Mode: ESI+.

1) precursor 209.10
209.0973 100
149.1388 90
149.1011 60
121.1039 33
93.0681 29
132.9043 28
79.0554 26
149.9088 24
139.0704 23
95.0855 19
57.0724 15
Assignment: Reads as inorganic or metal-containing ion. A better scan would help confirm this. RT 17.9 min.

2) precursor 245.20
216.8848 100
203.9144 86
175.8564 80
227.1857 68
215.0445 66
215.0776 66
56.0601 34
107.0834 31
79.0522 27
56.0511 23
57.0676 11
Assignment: Reads as inorganic or metal-containing ion. A better scan would help confirm this. RT 17.9 min.

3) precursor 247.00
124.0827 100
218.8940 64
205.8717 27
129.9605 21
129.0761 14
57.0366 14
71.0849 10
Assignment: Reads as inorganic or metal-containing ion. A better scan would help confirm this. RT 17.9 min.

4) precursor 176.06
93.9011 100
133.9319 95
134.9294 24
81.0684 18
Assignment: Reads as inorganic or metal-containing ion. A better scan would help confirm this. RT 17.9 min.

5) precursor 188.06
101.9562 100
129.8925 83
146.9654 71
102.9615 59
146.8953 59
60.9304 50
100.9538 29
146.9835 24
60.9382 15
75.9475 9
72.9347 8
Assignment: Reads as inorganic or metal-containing ion. RT 17.9 min.

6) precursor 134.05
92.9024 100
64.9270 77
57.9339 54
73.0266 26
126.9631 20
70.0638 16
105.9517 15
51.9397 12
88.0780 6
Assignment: Reads as inorganic or metal-containing ion. RT 17.9 min.

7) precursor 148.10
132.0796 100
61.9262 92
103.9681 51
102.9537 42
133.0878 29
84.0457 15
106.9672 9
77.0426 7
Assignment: Reads as inorganic or metal-containing ion. A better scan would help confirm this. RT 18.0 min.

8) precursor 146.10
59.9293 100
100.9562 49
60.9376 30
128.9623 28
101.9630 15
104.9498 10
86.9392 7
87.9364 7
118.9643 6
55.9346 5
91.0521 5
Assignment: Reads as inorganic or metal-containing ion. RT 18.0 min.

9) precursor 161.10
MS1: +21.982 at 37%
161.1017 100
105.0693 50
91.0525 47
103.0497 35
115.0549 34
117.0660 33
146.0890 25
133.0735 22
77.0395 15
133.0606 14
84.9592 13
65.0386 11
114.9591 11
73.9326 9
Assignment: No confident formula. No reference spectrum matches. RT 18.0 min.

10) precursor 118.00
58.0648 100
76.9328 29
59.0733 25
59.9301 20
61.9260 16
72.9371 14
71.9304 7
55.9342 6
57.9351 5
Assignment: Reads as inorganic or metal-containing ion. A better scan would help confirm this. RT 18.0 min.

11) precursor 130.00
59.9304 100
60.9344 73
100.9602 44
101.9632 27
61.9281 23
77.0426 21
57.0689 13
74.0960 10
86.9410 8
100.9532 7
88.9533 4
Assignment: Reads as inorganic or metal-containing ion. A better scan would help confirm this. RT 18.0 min.

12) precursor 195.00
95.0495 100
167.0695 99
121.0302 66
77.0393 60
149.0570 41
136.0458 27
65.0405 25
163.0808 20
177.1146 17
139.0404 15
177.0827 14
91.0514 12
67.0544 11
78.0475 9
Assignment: No confident formula. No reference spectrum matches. RT 18.0 min.

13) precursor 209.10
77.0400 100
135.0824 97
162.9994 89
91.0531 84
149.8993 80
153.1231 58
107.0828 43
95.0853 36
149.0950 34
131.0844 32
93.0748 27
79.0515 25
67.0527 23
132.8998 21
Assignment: Reads as inorganic or metal-containing ion. A better scan would help confirm this. RT 18.0 min.

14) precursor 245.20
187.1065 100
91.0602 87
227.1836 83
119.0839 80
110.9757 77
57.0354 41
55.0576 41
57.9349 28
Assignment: Reads as inorganic or metal-containing ion. A better scan would help confirm this. RT 18.0 min.

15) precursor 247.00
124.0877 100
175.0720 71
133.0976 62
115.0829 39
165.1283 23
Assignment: Reads as inorganic or metal-containing ion. A better scan would help confirm this. RT 18.0 min.

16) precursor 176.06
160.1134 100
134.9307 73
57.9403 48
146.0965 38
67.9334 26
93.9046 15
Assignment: Reads as inorganic or metal-containing ion. A better scan would help confirm this. RT 18.0 min.

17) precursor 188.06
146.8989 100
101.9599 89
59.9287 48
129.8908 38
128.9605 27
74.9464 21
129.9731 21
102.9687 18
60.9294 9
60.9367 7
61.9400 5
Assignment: Reads as inorganic or metal-containing ion. RT 18.0 min.

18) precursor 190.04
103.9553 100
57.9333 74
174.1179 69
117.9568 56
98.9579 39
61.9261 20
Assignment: Reads as inorganic or metal-containing ion. A better scan would help confirm this. RT 18.0 min.

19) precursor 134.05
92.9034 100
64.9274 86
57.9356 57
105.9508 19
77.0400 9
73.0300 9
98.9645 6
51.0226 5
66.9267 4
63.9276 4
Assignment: Reads as inorganic or metal-containing ion. RT 18.0 min.

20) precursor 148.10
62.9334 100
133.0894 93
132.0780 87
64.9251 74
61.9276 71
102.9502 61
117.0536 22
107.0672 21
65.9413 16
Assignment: Reads as inorganic or metal-containing ion. A better scan would help confirm this. RT 18.0 min.

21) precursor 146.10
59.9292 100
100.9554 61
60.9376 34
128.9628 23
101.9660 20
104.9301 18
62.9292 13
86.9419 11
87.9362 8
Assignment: Reads as inorganic or metal-containing ion. RT 18.0 min.

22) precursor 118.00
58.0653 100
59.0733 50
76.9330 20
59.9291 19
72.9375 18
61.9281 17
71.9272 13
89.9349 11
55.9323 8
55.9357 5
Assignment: Reads as inorganic or metal-containing ion. A better scan would help confirm this. RT 18.0 min.

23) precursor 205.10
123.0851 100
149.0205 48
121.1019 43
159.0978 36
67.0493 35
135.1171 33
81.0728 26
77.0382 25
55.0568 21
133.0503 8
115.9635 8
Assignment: No confident formula. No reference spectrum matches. The spectrum may be mixed. RT 18.0 min.

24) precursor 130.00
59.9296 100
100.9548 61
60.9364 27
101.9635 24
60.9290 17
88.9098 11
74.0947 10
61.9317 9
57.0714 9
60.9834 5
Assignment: Reads as inorganic or metal-containing ion. RT 18.0 min.

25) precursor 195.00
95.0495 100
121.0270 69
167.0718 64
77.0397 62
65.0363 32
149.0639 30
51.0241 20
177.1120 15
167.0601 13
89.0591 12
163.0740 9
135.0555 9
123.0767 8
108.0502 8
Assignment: No confident formula. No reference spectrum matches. RT 18.0 min.

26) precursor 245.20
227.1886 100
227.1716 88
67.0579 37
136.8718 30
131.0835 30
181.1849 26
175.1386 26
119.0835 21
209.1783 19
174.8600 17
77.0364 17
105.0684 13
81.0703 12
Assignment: Reads as inorganic or metal-containing ion. A better scan would help confirm this. RT 18.0 min.

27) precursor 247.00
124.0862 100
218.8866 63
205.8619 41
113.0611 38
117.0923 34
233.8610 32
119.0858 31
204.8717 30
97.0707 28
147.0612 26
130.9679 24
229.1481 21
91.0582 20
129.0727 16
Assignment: Reads as inorganic or metal-containing ion. A better scan would help confirm this. RT 18.0 min.

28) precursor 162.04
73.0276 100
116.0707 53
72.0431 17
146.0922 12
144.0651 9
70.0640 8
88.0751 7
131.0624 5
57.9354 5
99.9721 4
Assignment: No confident formula. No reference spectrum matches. RT 18.0 min.

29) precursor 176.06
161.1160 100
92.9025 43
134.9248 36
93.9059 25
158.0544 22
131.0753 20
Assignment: Reads as inorganic or metal-containing ion. A better scan would help confirm this. RT 18.0 min.

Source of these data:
Organism or sample type: Mus musculus
MS platform: ABI Sciex 5600 TripleTOF
Treatment: PCB126
Material: serum
Genotype: wild type
Dataset: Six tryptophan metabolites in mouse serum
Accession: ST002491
